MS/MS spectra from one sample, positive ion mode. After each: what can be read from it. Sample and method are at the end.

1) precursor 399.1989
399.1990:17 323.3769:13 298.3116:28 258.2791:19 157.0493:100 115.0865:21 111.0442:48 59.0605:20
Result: Tentative composition C18H32NaO8+. Another ion of the same compound would help confirm this. (p = 0.70) The spectrum may be mixed. It comes off at 259 s. Collision energy 30.

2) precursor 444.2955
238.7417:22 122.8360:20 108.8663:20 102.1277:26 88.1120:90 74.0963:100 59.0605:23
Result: Small ions: 102.1277 C6H16N+, 88.1120 C5H14N+, 74.0963 C4H12N+, 59.0605 C2H7N2+. Ranked ion formulas (unconfirmed): C23H42NO7+ (57% of fragment height). The spectrum may be mixed. It comes off at 338 s. Collision energy 30.

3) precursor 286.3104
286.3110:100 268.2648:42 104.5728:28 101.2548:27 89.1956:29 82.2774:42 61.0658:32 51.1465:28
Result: The ion is C18H40NO+. A better scan would help confirm this. Much of the strong signal is not assigned to this ion. The spectrum may be mixed. It comes off at 234 s. Collision energy 30.

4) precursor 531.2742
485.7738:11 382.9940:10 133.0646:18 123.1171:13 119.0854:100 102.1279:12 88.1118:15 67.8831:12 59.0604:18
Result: Small ions: 119.0854 C9H11+, 102.1279 C6H16N+, 88.1118 C5H14N+, 59.0604 C2H7N2+. The spectrum may be mixed. It comes off at 239 s. Collision energy 30.

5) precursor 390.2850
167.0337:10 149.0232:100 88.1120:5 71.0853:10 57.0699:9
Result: Small ions: 71.0853 C5H11+, 57.0699 C4H9+. The spectrum may be mixed. It comes off at 282 s. Collision energy 30.

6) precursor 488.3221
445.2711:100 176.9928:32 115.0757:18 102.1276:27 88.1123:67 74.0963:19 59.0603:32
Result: Small ions: 102.1276 C6H16N+, 88.1123 C5H14N+, 74.0963 C4H12N+, 59.0603 C2H7N2+. The spectrum may be mixed. It comes off at 274 s. Collision energy 30.

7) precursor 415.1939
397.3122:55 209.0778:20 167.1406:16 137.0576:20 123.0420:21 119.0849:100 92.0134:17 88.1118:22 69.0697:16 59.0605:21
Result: Small ions: 119.0849 C9H11+, 88.1118 C5H14N+, 69.0697 C5H9+, 59.0605 C2H7N2+. The spectrum may be mixed. It comes off at 257 s. Collision energy 30.

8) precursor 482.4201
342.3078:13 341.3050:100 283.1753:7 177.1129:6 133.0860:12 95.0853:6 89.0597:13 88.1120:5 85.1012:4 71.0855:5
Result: Small ions: 133.0860 C6H13O3+, 95.0853 C7H11+, 89.0597 C4H9O2+. The spectrum may be mixed. It comes off at 238 s. Collision energy 30.

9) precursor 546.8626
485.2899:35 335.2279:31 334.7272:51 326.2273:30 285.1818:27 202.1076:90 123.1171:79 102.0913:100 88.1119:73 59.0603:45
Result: Small ions: 102.0913 C5H12NO+, 88.1119 C5H14N+, 59.0603 C2H7N2+. The spectrum may be mixed. It comes off at 271 s. Collision energy 30.

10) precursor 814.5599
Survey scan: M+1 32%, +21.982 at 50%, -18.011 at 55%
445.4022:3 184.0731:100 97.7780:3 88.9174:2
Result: Tentative composition C44H81NO10P+. (p = 0.72). It comes off at 345 s. Collision energy 30.

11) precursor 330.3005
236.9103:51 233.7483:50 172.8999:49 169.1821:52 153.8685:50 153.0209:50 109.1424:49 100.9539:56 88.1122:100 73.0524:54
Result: Tentative composition C19H40NO3+. Much of the strong signal is not assigned to this ion. The spectrum may be mixed. It comes off at 216 s. Collision energy 30.

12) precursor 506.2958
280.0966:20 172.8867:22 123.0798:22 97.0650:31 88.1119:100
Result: Small ions: 97.0650 C6H9O+, 88.1119 C5H14N+. The spectrum may be mixed. It comes off at 302 s. Collision energy 30.

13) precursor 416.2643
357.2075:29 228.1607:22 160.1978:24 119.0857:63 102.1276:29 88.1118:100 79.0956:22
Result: Small ions: 119.0857 C9H11+, 102.1276 C6H16N+, 88.1118 C5H14N+. The spectrum may be mixed. It comes off at 238 s. Collision energy 30.

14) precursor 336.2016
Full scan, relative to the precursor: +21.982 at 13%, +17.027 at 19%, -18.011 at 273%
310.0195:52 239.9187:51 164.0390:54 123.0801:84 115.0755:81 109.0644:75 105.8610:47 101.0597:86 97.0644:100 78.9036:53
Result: Tentative composition C15H30NO7+. (p = 0.83). It comes off at 334 s. Collision energy 30.

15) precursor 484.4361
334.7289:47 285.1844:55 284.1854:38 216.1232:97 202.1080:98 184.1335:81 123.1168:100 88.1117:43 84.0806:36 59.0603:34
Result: Small ions: 123.1168 C9H15+, 88.1117 C5H14N+, 84.0806 C5H10N+, 59.0603 C2H7N2+. Possible markers: 84.0806 (lysine or pipecolate immonium). The spectrum may be mixed. It comes off at 230 s. Collision energy 30.

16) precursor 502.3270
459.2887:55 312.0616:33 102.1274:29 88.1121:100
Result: Likely the lipid LPE O-19:1 (C24H50NO6P, [M+Na]+). Another ion of the same compound would help confirm this. (p = 0.81) The spectrum may be mixed. It comes off at 305 s. Collision energy 30.

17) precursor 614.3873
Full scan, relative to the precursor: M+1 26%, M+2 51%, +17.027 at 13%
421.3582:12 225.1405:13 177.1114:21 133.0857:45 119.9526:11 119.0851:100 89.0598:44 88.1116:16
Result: Small ions: 133.0857 C6H13O3+, 119.0851 C9H11+, 89.0598 C4H9O2+, 88.1116 C5H14N+. Possible markers: 133.0857 (polyethylene glycol unit), 89.0598 (polyethylene glycol unit). It comes off at 282 s. Collision energy 30.

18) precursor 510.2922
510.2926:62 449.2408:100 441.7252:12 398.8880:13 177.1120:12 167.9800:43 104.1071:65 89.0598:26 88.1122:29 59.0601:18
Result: Small ions: 104.1071 C5H14NO+, 89.0598 C4H9O2+, 88.1122 C5H14N+, 59.0601 C2H7N2+. Possible markers: 104.1071 (choline), 89.0598 (polyethylene glycol unit). The spectrum may be mixed. It comes off at 271 s. Collision energy 30.

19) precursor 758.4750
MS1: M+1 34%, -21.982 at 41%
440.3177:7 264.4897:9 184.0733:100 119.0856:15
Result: Tentative composition C41H70NNaO8P+. Class: Glycerophospholipids. Another ion of the same compound would help confirm this. (p = 0.75). It comes off at 332 s. Collision energy 30.

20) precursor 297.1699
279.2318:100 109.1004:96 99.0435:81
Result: Tentative composition C16H25O5+. Another ion of the same compound would help confirm this. (p = 0.80) The spectrum may be mixed. It comes off at 268 s. Collision energy 30.

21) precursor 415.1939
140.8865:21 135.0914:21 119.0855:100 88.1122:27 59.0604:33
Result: Tentative composition C18H32NaO9+. Another ion of the same compound would help confirm this. The spectrum may be mixed. It comes off at 326 s. Collision energy 30.

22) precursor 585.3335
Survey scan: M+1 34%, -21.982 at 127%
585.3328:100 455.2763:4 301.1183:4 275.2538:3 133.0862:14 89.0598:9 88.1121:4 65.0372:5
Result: Small ions: 133.0862 C6H13O3+, 89.0598 C4H9O2+, 88.1121 C5H14N+. Possible markers: 133.0862 (polyethylene glycol unit), 89.0598 (polyethylene glycol unit). It comes off at 212 s. Collision energy 30.

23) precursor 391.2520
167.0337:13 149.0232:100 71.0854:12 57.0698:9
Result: Small ions: 71.0854 C5H11+, 57.0698 C4H9+. Ranked ion formulas (unconfirmed): C20H39O5S+ (95% of fragment height). The spectrum may be mixed. It comes off at 302 s. Collision energy 30.

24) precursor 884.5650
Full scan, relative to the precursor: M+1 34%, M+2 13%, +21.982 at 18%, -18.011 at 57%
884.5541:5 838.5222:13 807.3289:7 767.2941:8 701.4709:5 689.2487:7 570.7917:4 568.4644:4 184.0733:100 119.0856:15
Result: Mass differences fit C2H6O to 838.5222. Small ions: 119.0856 C9H11+. It comes off at 271 s. Collision energy 30.

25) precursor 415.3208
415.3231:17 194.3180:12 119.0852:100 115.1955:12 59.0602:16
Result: The ion is C27H43O3+. Class: Steroids and steroid derivatives. A better scan would help confirm this. (p = 0.97) The spectrum may be mixed. It comes off at 216 s. Collision energy 30.
Chance of each structure: CC(C)=CCCC(C)C1CCC2C1(C)CCC1C23C=CC2(CC(O)CCC12C)OO3 as [M+H]+, p=0.14; 3beta,5alpha-dihydroxycholesta-7,9(11)-dien-6-one, CC(C)CCCC(C)C1CCC2C3=CC(=O)C4(O)CC(O)CCC4(C)C3=CCC21C as [M+H]+, p=0.05; CCC1C(O)C2C(CC(O)C3(C)C(C(C)CC(C)C(=O)O)CCC23)C2(C)CCC(O)CC12 as [M+H-2H2O]+, p=0.04; CC(C)C(C)C=CCC1CCC2C1(C)CCC1C23C=CC2(CC(O)CCC12C)OO3 as [M+H]+, p=0.03; other, p=0.74

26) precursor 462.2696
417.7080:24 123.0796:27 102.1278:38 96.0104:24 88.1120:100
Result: Small ions: 102.1278 C6H16N+, 88.1120 C5H14N+. The spectrum may be mixed. It comes off at 250 s. Collision energy 30.

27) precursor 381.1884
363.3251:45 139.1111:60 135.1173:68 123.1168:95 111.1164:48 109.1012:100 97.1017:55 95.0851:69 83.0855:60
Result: Tentative composition C18H30NaO7+. Another ion of the same compound would help confirm this. (p = 0.85) The spectrum may be mixed. It comes off at 241 s. Collision energy 30.

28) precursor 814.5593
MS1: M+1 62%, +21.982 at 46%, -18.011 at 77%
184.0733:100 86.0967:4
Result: Tentative composition C44H81NO10P+. (p = 0.79). It comes off at 312 s. Collision energy 30.
Chance of each structure: p-isopgf2-pc, CCCCCCCCCCCCCCCC(=O)OCC(COP(=O)([O-])OCC[N+](C)(C)C)OC(=O)CCCC=CCC1C(O)CC(O)C1C=CC(O)CCCCC as [M+H-H2O]+, p=0.16; CCCCCCCCCCCCCCC=COCC(COP(=O)([O-])OCC[N+](C)(C)C)OC(=O)CCCC=CCC1C(O)CC(=O)C1C=CC(O)CCCCC as [M+H]+, p=0.03; CCC=CCC(O)C=CC1C2CC(OO2)C1CC=CCCCC(=O)OC(COCCCCCCCCCCCCCCCC)COP(=O)([O-])OCC[N+](C)(C)C as [M+H]+, p=0.03; other, p=0.78

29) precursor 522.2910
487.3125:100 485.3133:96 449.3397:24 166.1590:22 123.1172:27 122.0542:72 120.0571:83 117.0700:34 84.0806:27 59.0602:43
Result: Small ions: 166.1590 C11H20N+, 117.0700 C9H9+, 84.0806 C5H10N+, 59.0602 C2H7N2+. Possible markers: 84.0806 (lysine or pipecolate immonium). The spectrum may be mixed. It comes off at 293 s. Collision energy 30.

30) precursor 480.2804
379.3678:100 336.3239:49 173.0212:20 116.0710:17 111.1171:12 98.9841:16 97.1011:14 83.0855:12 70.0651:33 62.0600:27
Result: Small ions: 111.1171 C8H15+, 97.1011 C7H13+, 83.0855 C6H11+, 70.0651 C4H8N+, 62.0600 C2H8NO+. Possible markers: 70.0651 (proline immonium). The spectrum may be mixed. It comes off at 256 s. Collision energy 30.

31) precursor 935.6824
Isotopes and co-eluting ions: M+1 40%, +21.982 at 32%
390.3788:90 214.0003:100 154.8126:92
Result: Tentative composition C46H101N2O12P2+. Another ion of the same compound would help confirm this. Much of the strong signal is not assigned to this ion. It comes off at 277 s. Collision energy 30.

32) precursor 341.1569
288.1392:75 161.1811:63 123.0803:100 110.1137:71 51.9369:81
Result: Tentative composition C15H26NaO7+. Another ion of the same compound would help confirm this. Much of the strong signal is not assigned to this ion. The spectrum may be mixed. It comes off at 238 s. Collision energy 30.

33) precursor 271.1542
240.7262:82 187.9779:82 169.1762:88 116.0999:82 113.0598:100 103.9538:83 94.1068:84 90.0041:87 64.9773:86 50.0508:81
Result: Tentative composition C14H23O5+. Another ion of the same compound would help confirm this. Much of the strong signal is not assigned to this ion. The spectrum may be mixed. It comes off at 268 s. Collision energy 30.

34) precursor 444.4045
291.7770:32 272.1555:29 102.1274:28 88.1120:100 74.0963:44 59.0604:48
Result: Tentative composition C26H54NO4+. (p = 0.65) The spectrum may be mixed. It comes off at 340 s. Collision energy 30.

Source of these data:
Species: Caenorhabditis elegans
Instrument: Thermo Orbitrap ID-X Tribrid
Genotype: wild type
Method: positive mode lipidomics, C18
Material: whole worms (day 1 adults)
Medium: NGM plates with OP50, 51 mM NaCl
Time: day 1 adult
Run details: sample source: C.Elegans tissue
Study: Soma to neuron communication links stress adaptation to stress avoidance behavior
